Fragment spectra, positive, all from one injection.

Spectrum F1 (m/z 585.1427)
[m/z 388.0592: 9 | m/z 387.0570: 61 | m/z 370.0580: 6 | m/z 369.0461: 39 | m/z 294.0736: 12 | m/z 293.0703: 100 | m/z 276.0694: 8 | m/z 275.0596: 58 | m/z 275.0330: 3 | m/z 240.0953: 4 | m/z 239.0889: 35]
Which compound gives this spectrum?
Candidate ion formulas, none certain: C23H30NaO16+ 0.27. Elutes at 2.5 min.

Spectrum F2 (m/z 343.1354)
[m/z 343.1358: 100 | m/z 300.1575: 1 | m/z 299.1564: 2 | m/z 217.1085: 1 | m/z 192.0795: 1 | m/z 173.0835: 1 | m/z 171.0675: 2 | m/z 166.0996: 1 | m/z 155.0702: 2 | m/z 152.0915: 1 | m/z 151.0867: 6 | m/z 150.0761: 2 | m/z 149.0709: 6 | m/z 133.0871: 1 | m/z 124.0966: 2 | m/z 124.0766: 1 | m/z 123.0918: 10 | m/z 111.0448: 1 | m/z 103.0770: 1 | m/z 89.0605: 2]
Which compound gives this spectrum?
Fragments with one fitting formula: 124.0766 C7H10NO+, 123.0918 C7H11N2+, 89.0605 C4H9O2+. Elutes at 3.0 min.

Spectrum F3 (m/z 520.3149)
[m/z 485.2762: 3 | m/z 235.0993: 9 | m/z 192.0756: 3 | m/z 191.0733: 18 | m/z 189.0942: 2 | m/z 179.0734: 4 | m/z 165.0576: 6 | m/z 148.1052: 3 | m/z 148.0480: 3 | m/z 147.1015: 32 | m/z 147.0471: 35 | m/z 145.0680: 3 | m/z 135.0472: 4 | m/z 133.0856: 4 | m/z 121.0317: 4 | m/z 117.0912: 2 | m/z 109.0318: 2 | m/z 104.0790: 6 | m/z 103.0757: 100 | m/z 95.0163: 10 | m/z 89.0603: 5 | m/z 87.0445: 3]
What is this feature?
Best ion formula, uncertain: C22H50NO10S+. Elutes at 3.0 min.

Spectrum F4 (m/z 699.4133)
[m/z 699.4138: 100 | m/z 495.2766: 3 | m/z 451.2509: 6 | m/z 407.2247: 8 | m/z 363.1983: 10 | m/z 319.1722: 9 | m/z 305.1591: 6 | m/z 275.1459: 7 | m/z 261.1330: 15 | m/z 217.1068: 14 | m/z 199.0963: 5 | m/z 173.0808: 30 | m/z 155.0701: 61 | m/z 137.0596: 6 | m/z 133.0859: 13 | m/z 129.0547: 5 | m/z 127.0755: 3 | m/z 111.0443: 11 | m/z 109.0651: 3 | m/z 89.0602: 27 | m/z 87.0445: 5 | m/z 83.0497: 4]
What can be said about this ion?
Fragments with one fitting formula: 89.0602 C4H9O2+, 87.0445 C4H7O2+. Candidate ion formulas, none certain: C40H59O10+ 0.13. Elutes at 3.8 min.

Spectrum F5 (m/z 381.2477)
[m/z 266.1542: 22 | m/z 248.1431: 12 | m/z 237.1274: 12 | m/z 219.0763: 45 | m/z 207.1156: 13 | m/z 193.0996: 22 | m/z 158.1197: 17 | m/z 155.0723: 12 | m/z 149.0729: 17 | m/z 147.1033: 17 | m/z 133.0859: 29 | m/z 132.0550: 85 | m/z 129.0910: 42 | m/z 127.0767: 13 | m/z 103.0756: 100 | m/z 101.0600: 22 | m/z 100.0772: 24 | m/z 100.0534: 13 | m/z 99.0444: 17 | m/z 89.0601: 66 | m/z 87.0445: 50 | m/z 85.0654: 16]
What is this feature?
C18H37O8+; most likely C18H36O8 as [M+H]+. No structure assigned. Elutes at 3.9 min.

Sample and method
Organism: Homo sapiens
MS platform: Q Exactive
Study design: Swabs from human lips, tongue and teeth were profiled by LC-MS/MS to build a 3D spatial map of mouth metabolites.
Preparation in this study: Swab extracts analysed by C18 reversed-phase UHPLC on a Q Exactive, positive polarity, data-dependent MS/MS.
Method: C18 RP-UHPLC, Q Exactive, positive mode
Material: mouth swab
Project: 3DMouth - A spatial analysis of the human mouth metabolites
Keywords: Human, Swab, Mouth, Teeth
Repository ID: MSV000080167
